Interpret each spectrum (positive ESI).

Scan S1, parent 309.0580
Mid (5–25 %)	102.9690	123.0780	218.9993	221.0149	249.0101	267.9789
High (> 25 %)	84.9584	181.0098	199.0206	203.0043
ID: Ion formula C12H14NaO8+; adduct and structure open. This scan alone may not settle the call. Some main peaks are unassigned, so the spectrum may be mixed. CE 30.

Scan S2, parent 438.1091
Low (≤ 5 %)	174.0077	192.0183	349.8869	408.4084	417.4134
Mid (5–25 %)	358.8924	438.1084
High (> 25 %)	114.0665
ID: Low-mass fragments fit 114.0665 C4H8N3O+. Tentative formulas, best first: C15H14F2N9O5+ (score 1.00, explains 54%). The first would be C15H13F2N9O5 as [M+H]+. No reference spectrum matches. CE 20.

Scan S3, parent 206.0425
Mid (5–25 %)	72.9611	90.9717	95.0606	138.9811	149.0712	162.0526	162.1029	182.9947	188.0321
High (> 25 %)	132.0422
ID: Tentative composition C8H9NNaO4+. CE 30.
Peak formulas, by exact mass: 188.0321 = C8H7NNaO3+ loss of H2O | 162.0526 = C7H9NNaO2+ loss of CO2 | 132.0422 = C6H7NNaO+ loss of C2H2O3

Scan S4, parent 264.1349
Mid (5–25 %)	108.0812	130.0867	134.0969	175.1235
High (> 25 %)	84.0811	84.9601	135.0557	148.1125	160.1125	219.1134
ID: Tentative composition C13H18N3O3+. CE 30.
Peak formulas, by exact mass: 219.1134 = C12H15N2O2+ loss of CH3NO | 175.1235 = C11H15N2+ loss of C2H3NO3 | 160.1125 = C11H14N+ | 148.1125 = C10H14N+ | 135.0557 = C7H7N2O+ | 134.0969 = C9H12N+ | 130.0867 = C6H12NO2+ | 108.0812 = C7H10N+ | 84.0811 = C5H10N+

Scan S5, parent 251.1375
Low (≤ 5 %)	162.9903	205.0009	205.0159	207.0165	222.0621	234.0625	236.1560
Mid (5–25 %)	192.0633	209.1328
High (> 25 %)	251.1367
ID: Mass differences fit C3H9N to 192.0633. No formula scored well. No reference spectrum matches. CE 20.

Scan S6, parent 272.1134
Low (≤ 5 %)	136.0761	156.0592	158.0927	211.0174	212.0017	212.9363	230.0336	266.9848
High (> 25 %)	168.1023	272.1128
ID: Tentative formulas, best first: C12H18NO6+ (score 0.78, explains 42%). The first would be C12H17NO6 as [M+H]+. Assuming C12H18NO6+: assigned ions: 168.1023 C9H14NO2+, 136.0761 C8H10NO+. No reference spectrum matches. CE 15.

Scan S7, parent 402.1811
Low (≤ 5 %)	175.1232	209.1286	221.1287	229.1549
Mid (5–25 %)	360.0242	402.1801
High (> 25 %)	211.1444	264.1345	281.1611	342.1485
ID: Tentative formulas, best first: C24H24N3O3+ (score 0.12, explains 62%). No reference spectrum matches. CE 15.

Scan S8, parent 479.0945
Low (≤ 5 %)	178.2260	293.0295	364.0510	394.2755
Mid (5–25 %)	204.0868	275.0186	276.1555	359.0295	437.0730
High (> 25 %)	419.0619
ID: Tentative formulas, best first: C20H19N2O12+ (score 0.17, explains 60%). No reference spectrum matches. CE 10.

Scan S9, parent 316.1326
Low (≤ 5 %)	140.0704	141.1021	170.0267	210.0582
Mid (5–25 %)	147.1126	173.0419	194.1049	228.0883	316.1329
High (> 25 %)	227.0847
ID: Low-mass fragments fit 147.1126 C6H15N2O2+. Tentative formulas, best first: C13H22N3O4S+ (score 0.49, explains 82%). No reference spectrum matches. CE 20.

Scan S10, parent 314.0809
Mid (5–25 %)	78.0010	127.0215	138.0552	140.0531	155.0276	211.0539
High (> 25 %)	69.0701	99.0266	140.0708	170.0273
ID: C12H16N3O5S+; most likely C12H15N3O5S as [M+H]+. No structure assigned. CE 40.
Peak formulas, by exact mass: 211.0539 = C9H11N2O2S+ | 170.0273 = C7H8NO2S+ | 155.0276 = C6H7N2OS+ | 140.0708 = C7H10NO2+ | 140.0531 = C7H10NS+ | 138.0552 = C7H8NO2+ | 127.0215 = C6H7OS+ | 99.0266 = C5H7S+ | 78.0010 = CH4NOS+ | 69.0701 = C5H9+

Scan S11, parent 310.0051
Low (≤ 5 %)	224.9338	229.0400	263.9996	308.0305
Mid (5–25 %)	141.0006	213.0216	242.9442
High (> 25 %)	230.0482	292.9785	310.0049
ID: Mass differences fit NH3 to 292.9785, SO3 to 230.0482. Tentative formulas, best first: C12H9ClN3O3S+ (score 0.57, explains 67%); C9H12NO7S2+ (score 0.25, explains 61%); C11H9N3O4PS+ (score 0.13, explains 67%). The first would be C12H8ClN3O3S as [M+H]+. Assuming C12H9ClN3O3S+: fragments: 292.9785 C12H6ClN2O3S+, 230.0482 C12H9ClN3+, 213.0216 C12H6ClN2+, 141.0006 C6H5O2S+. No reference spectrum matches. CE 10.

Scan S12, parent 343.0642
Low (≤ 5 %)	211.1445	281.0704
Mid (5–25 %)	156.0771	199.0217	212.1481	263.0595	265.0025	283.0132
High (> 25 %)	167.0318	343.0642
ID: C12H16NaO10+; most likely C12H16O10 as [M+Na]+. No structure assigned. CE 15.
Peak formulas, by exact mass: 343.0642 = C12H16NaO10+ (precursor) | 199.0217 = C6H8NaO6+ | 167.0318 = C6H8NaO4+

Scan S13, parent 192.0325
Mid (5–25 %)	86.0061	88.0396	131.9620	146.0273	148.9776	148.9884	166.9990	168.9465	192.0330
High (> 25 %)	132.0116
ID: Tentative composition C6H10NO4S+. CE 20.
Peak formulas, by exact mass: 192.0330 = C6H10NO4S+ (precursor) | 146.0273 = C5H8NO2S+ loss of CH2O2 | 132.0116 = C4H6NO2S+ loss of C2H4O2 | 88.0396 = C3H6NO2+ | 86.0061 = C3H4NS+

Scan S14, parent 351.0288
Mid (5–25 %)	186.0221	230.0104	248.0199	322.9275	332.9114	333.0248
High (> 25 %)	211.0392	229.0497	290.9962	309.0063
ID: Tentative formulas, best first: C14H11N2O7S+ (score 0.63, explains 66%). Assuming C14H11N2O7S+: fragments: 309.0063 C13H9O7S+, 290.9962 C13H7O6S+, 248.0199 C11H6NO6+, 229.0497 C13H9O4+, 211.0392 C13H7O3+. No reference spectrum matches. CE 20.

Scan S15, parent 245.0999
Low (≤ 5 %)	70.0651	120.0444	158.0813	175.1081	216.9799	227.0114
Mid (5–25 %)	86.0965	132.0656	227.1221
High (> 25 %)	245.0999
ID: Low-mass fragments fit 86.0965 C5H12N+, 70.0651 C4H8N+. Possible markers: 86.0965 (leucine or isoleucine immonium), 70.0651 (proline immonium). No formula scored well. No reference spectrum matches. CE 20.

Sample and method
Study organism: Homo sapiens
Dataset: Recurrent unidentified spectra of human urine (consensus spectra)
